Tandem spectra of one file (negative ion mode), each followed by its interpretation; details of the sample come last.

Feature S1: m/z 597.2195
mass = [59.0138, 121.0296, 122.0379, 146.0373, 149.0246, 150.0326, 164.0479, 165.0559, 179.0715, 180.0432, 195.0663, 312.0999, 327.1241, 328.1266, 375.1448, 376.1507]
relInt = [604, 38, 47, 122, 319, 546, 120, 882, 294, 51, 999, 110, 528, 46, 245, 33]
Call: [M+CH3COO]- of C26H34O12; a weak lead is Citrusin A, COc1cc(C=CCO)ccc1OC(CO)C(O)c1ccc(OC2OC(CO)C(O)C(O)C2O)c(OC)c1 or something close to it. Class: Lignan glycosides. (p = 0.53). CE 27.5.
Possible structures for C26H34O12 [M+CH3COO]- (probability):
Citrusin A, COc1cc(C=CCO)ccc1OC(CO)C(O)c1ccc(OC2OC(CO)C(O)C(O)C2O)c(OC)c1: 53%
COc1ccc(C=CCO)cc1OC(CO)C(O)c1ccc(OC2OC(CO)C(O)C(O)C2O)c(OC)c1: 8%
COc1cc(C(O)C(CO)Oc2ccc(C=CCOC3OC(CO)C(O)C(O)C3O)cc2OC)ccc1O: 3%
not listed: 36%
Annotated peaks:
59.0138 C2H3O2-
146.0373 C9H6O2-•
149.0246 C8H5O3-
150.0326 C8H6O3-•
164.0479 C9H8O3-•
165.0559 C9H9O3-
179.0715 C10H11O3-
195.0663 C10H11O4-
327.1241 C19H19O5-
375.1448 C20H23O7-

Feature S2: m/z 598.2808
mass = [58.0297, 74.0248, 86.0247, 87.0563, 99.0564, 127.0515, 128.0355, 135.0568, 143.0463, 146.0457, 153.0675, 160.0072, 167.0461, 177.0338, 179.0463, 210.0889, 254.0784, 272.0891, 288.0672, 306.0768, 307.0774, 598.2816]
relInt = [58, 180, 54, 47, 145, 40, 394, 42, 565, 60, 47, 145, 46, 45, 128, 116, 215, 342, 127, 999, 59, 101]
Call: Likely formula C28H45N3O9S ([M-H]-, ion C28H44N3O9S-). Class: Carboxylic acids and derivatives. (p = 0.71). CE 27.5.
Annotated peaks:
58.0297 C2H4NO-
74.0248 C2H4NO2-
86.0247 C3H4NO2-
87.0563 C3H7N2O-
99.0564 C4H7N2O-
127.0515 C5H7N2O2-
128.0355 C5H6NO3-
135.0568 C7H7N2O-
143.0463 C5H7N2O3-
146.0457 C5H8NO4-
153.0675 C7H9N2O2-
160.0072 C5H6NO3S-
167.0461 C7H7N2O3-
177.0338 C5H9N2O3S-
179.0463 C8H7N2O3-
210.0889 C9H12N3O3-
254.0784 C10H12N3O5-
272.0891 C10H14N3O6-
306.0768 C10H16N3O6S-
598.2816 C28H44N3O9S- (precursor)

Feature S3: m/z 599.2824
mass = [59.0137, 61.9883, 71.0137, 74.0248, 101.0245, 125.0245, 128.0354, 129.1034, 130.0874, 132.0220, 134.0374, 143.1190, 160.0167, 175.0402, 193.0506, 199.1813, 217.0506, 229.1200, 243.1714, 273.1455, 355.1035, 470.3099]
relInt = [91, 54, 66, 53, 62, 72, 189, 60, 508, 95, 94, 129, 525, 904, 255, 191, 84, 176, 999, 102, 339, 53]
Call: Small ions: 143.1190 C7H15N2O-, 130.0874 C6H12NO2-, 129.1034 C6H13N2O-, 128.0354 C5H6NO3-, 125.0245 C6H5O3-, 101.0245 C4H5O3-, 74.0248 C2H4NO2-, 71.0137 C3H3O2-, 59.0137 C2H3O2-. Tentative formulas, best first: C28H43N2O12- (95% of fragment height). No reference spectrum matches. CE 27.5.

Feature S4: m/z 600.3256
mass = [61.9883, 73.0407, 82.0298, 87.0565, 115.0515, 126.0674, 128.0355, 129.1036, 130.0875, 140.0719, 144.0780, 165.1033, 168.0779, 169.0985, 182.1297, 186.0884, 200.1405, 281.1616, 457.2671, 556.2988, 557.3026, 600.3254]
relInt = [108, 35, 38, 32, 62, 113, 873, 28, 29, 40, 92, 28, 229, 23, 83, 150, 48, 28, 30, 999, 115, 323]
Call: Small ions: 168.0779 C7H10N3O2-, 144.0780 C5H10N3O2-, 128.0355 C5H6NO3-, 126.0674 C5H8N3O-, 115.0515 C4H7N2O2-. No formula scored well. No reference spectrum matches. CE 27.5.

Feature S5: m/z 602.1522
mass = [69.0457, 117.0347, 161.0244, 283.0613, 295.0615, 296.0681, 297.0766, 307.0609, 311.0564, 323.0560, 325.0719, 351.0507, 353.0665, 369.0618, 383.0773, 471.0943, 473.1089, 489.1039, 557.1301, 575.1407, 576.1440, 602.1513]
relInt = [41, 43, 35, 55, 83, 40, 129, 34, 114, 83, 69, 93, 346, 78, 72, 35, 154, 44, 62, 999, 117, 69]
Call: Tentative formulas, best first: C28H28NO14- (88% of fragment height). Top candidate: [M-H]- of C28H29NO14. Under C28H28NO14-: assigned ions: 575.1407 C27H27O14-, 557.1301 C27H25O13-, 489.1039 C23H21O12-, 473.1089 C23H21O11-, 383.0773 C20H15O8-, 369.0618 C19H13O8-, 353.0665 C19H13O7-, 351.0507 C19H11O7-, 325.0719 C18H13O6-, 323.0560 C18H11O6-, 311.0564 C17H11O6-, 297.0766 C17H13O5-, 295.0615 C17H11O5-, 283.0613 C16H11O5-, 117.0347 C8H5O-. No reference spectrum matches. CE 27.5.

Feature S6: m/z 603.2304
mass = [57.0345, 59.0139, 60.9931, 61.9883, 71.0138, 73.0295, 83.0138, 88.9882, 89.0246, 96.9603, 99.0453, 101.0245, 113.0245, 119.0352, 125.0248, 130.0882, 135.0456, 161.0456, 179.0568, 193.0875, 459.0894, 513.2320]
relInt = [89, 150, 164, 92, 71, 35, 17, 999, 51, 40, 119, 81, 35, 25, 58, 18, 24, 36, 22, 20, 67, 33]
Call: Tentative composition C27H39O15-. (p = 0.59). CE 27.5.
Annotated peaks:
57.0345 C3H5O-
59.0139 C2H3O2-
60.9931 CHO3-
71.0138 C3H3O2-
88.9882 C2HO4-
89.0246 C3H5O3-
99.0453 C5H7O2-
101.0245 C4H5O3-
125.0248 C6H5O3-

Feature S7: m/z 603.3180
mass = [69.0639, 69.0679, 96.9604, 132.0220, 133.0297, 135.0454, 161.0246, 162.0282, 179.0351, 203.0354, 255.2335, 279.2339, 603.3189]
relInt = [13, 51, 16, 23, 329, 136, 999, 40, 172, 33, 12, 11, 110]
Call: Likely formula C33H48O10 ([M-H]-, ion C33H47O10-). (p = 0.71). CE 27.5.
Annotated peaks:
133.0297 C8H5O2-
135.0454 C8H7O2-
161.0246 C9H5O3-
179.0351 C9H7O4-
603.3189 C33H47O10- (precursor)

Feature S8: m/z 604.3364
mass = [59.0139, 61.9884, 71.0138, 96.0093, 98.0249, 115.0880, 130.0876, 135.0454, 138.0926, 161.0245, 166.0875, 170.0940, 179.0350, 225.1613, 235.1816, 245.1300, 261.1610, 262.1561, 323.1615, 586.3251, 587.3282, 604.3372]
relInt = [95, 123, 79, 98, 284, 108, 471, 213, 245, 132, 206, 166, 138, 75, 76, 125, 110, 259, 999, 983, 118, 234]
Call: Small ions: 170.0940 C7H12N3O2-, 138.0926 C8H12NO-, 130.0876 C6H12NO2-, 115.0880 C5H11N2O-, 98.0249 C4H4NO2-, 96.0093 C4H2NO2-, 71.0138 C3H3O2-, 59.0139 C2H3O2-. Tentative formulas, best first: C30H46N5O8- (96% of fragment height). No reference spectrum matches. CE 27.5.
